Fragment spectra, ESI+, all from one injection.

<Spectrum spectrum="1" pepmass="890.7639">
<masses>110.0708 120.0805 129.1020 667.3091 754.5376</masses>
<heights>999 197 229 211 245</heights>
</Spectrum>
Small ions: 129.1020 C6H13N2O+, 120.0805 C8H10N+, 110.0708 C5H8N3+. Formula: undetermined. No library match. The spectrum may be mixed. tR 624 s. CE 50.

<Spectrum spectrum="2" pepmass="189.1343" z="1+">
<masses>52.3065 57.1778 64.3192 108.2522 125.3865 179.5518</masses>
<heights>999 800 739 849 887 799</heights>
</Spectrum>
The ion is C7H17N4O2+. A better scan would help confirm this. Much of the strong signal is not assigned to this ion. tR 625 s. CE 50.

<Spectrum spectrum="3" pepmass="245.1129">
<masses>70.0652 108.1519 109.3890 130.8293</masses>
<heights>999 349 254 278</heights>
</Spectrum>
The ion is C10H17N2O5+. A better scan would help confirm this. Estimated probability 0.91. tR 625 s. CE 50.
Candidates for C10H16N2O5 [M+H]+, with the chance of each: Prolylglutamic acid, O=C(O)CCC(NC(=O)C1CCCN1)C(=O)O (30%) | not listed (70%)
Annotated peaks: 70.0652 = C4H8N+

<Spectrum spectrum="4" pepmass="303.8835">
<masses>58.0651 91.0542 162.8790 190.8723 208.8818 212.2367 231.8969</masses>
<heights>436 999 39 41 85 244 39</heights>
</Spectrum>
Small ions: 91.0542 C7H7+, 58.0651 C3H8N+. Formula: undetermined. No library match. The spectrum may be mixed. tR 627 s. CE 50.

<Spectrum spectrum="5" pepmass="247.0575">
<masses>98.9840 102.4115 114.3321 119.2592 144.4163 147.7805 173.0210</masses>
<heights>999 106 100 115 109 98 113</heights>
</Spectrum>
[M+H]+ of C6H15O8P, probably glycero-3-phospho-(1'-glycerol), O=P(O)(OCC(O)CO)OCC(O)CO. Estimated probability 0.72. tR 628 s. CE 50.
Candidates for C6H15O8P [M+H]+, with the chance of each: glycero-3-phospho-(1'-glycerol), O=P(O)(OCC(O)CO)OCC(O)CO (72%) | O=P(O)(OCC(O)CO)OC(CO)CO (4%) | not listed (24%)
Annotated peaks: 173.0210 = C3H10O6P+ (loss of C3H6O2) | 98.9840 = H4O4P+

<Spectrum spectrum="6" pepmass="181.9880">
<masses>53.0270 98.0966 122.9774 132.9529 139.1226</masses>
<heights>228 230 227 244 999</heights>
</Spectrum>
Formula: undetermined. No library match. The spectrum may be mixed. tR 630 s. CE 50.

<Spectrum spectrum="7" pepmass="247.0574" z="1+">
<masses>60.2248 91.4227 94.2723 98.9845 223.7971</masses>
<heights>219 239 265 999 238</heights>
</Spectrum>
The ion is C6H16O8P+. A better scan would help confirm this. Estimated probability 0.94. tR 633 s. CE 50.
Candidates for C6H15O8P [M+H]+, with the chance of each: glycero-3-phospho-(1'-glycerol), O=P(O)(OCC(O)CO)OCC(O)CO (35%) | O=P(O)(OCC(O)CO)OC(CO)CO (4%) | not listed (61%)
Annotated peaks: 98.9845 = H4O4P+

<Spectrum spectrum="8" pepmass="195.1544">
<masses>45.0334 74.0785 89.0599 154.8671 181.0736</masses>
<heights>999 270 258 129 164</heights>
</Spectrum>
Formula: undetermined. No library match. The spectrum may be mixed. tR 634 s. CE 50.

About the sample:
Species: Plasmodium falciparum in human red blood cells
MS platform: Thermo Orbitrap Exploris 240
Health: infected
Strain: PfD7-GFP
Material: red blood cells
Dose: 41 µM
Time: 12 h
Sample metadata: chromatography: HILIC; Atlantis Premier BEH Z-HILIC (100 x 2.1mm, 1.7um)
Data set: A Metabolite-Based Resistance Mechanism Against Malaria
